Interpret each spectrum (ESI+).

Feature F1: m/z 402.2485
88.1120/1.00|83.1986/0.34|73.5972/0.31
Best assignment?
Ion formula probably C20H36NO7+. This ion alone may not settle the call. The spectrum may be mixed. Eluted at 356 s. Energy setting: 30.
Peak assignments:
- 88.1120 C5H14N+

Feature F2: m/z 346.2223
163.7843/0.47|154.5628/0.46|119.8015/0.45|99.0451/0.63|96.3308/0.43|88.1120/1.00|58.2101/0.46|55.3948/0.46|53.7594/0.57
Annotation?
Ion formula probably C17H32NO6+. Much of the strong signal is not assigned to this ion. Eluted at 356 s. Energy setting: 30.

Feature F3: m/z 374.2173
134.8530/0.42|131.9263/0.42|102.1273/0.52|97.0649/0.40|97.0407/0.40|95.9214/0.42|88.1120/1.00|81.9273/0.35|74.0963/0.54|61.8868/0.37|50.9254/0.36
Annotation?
Ion formula probably C18H32NO7+. This scan alone may not settle the call. Much of the strong signal is not assigned to this ion. The spectrum may be mixed. Eluted at 356 s. Energy setting: 30.

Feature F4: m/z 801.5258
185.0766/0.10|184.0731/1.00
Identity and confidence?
Probably PC 38:9, C46H74NO8P, as [M+H]+. The selected precursor is its M+1 isotope peak. Eluted at 356 s. Energy setting: 30.

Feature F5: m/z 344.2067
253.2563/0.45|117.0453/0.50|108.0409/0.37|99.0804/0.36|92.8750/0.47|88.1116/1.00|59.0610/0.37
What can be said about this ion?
Ion formula probably C17H30NO6+. This ion alone may not settle the call. Much of the strong signal is not assigned to this ion. Eluted at 359 s. Energy setting: 30.

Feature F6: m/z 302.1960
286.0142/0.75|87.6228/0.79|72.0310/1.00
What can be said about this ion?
Ion formula probably C15H28NO5+. This scan alone may not settle the call. Much of the strong signal is not assigned to this ion. Eluted at 359 s. Energy setting: 30.

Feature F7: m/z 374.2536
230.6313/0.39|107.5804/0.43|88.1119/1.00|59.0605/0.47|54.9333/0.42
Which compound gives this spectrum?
Ion formula probably C19H36NO6+. This scan alone may not settle the call. Much of the strong signal is not assigned to this ion. The spectrum may be mixed. Eluted at 357 s. Energy setting: 30.

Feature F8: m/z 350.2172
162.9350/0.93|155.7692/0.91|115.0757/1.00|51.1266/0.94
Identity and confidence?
The ion is C16H32NO7+. This scan alone may not settle the call. Much of the strong signal is not assigned to this ion. Eluted at 354 s. Energy setting: 30.

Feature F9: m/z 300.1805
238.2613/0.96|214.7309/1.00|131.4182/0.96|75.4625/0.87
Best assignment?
Ion formula probably C15H26NO5+. This scan alone may not settle the call. Much of the strong signal is not assigned to this ion. Eluted at 356 s. Energy setting: 30.

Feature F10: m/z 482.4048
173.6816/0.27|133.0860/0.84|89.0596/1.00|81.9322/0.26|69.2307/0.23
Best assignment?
C25H56NO7+; most likely C25H52O7 as [M+NH4]+. No structure assigned. Class: Organooxygen compounds. This scan alone may not settle the call. The spectrum may be mixed. Eluted at 355 s. Energy setting: 30.
Possible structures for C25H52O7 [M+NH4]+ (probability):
- CCCCCCCCCCCCCOCCOCCOCCOCCOCCOCCO, p=0.30
- CCCCCCCCCCCC(C)OCCOCCOCCOCCOCCOCCO (in silico), p=0.04
- CC(C)CCCCCCCCCCOCCOCCOCCOCCOCCOCCO, p=0.03
- none of these, p=0.63

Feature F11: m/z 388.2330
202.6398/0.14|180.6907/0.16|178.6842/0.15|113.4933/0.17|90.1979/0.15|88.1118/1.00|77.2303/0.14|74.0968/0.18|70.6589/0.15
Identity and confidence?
Ion formula probably C19H34NO7+. This scan alone may not settle the call. The spectrum may be mixed. Eluted at 356 s. Energy setting: 30.
Peak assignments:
- 74.0968 C4H12N+
- 88.1118 C5H14N+

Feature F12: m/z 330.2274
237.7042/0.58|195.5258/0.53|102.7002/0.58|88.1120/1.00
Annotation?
Ion formula probably C17H32NO5+. This scan alone may not settle the call. Much of the strong signal is not assigned to this ion. The spectrum may be mixed. Eluted at 358 s. Energy setting: 30.

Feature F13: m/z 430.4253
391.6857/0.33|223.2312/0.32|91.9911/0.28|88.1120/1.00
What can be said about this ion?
Ion formula probably C26H56NO3+. The spectrum may be mixed. Eluted at 355 s. Energy setting: 30.
Peak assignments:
- 88.1120 C5H14N+

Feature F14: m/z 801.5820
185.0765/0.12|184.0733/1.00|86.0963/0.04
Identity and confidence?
Ion formula probably C44H83NO9P+. Class: Glycerophospholipids. The selected precursor is its M+1 isotope peak. The spectrum may be mixed. Eluted at 359 s. Energy setting: 30.

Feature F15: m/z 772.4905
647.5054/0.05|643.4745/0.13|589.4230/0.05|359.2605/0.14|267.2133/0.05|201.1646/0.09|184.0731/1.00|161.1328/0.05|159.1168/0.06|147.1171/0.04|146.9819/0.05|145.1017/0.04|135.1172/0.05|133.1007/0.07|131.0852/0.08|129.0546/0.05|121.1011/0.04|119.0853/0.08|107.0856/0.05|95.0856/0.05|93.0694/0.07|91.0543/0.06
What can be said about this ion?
Probably PC 36:9, C44H70NO8P, as [M+H]+. This scan alone may not settle the call. Eluted at 357 s. Energy setting: 30.
Peak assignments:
- 91.0543 C7H7+
- 93.0694 C7H9+
- 95.0856 C7H11+
- 107.0856 C8H11+
- 119.0853 C9H11+
- 121.1011 C9H13+
- 129.0546 C6H9O3+
- 131.0852 C10H11+
- 133.1007 C10H13+
- 135.1172 C10H15+
- 145.1017 C11H13+
- 147.1171 C11H15+
- 159.1168 C12H15+
- 161.1328 C12H17+
- 184.0731 C5H15NO4P+
- 359.2605 C26H33N+•

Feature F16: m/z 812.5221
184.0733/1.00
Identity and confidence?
Ion formula probably C47H75NO8P+. Eluted at 359 s. Energy setting: 30.
Peak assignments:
- 184.0733 C5H15NO4P+

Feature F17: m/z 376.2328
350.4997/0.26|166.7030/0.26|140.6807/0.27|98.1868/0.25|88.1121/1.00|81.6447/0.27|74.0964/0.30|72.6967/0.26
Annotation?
Ion formula probably C18H34NO7+. This scan alone may not settle the call. Much of the strong signal is not assigned to this ion. Eluted at 354 s. Energy setting: 30.

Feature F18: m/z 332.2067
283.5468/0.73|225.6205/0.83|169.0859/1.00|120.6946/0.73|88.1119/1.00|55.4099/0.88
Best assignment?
Ion formula probably C16H30NO6+. This scan alone may not settle the call. Much of the strong signal is not assigned to this ion. Eluted at 354 s. Energy setting: 30.

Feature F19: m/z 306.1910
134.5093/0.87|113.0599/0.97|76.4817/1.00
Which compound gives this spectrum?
The ion is C14H28NO6+. This scan alone may not settle the call. Much of the strong signal is not assigned to this ion. Eluted at 359 s. Energy setting: 30.

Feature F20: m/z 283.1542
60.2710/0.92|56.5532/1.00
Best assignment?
Ion formula probably C15H23O5+. This ion alone may not settle the call. Much of the strong signal is not assigned to this ion. The spectrum may be mixed. Eluted at 356 s. Energy setting: 30.

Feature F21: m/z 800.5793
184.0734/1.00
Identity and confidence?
Ion formula probably C44H83NO9P+. Class: Glycerophospholipids. The spectrum may be mixed. Eluted at 359 s. Energy setting: 30.
Peak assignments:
- 184.0734 C5H15NO4P+

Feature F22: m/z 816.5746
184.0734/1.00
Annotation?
Ion formula probably C44H83NO10P+. Class: Glycerophospholipids. Eluted at 355 s. Energy setting: 30.
Peak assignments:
- 184.0734 C5H15NO4P+

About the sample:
Instrument: Thermo Orbitrap ID-X Tribrid
Study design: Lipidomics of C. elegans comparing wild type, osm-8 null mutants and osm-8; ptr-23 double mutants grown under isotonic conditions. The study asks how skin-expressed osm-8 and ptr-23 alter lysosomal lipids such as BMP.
Method: positive mode lipidomics, C18
Run type: pooled QC
Run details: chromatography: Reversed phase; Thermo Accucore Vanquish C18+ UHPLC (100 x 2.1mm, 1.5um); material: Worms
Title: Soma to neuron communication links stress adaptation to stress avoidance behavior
